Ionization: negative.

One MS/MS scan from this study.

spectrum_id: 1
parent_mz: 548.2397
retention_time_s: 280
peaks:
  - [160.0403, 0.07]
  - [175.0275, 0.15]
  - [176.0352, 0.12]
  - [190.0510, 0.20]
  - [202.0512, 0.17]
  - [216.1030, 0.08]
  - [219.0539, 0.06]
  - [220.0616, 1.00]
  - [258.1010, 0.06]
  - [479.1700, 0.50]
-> Tentative formulas, best first: C30H34N3O7- (100% of fragment height).
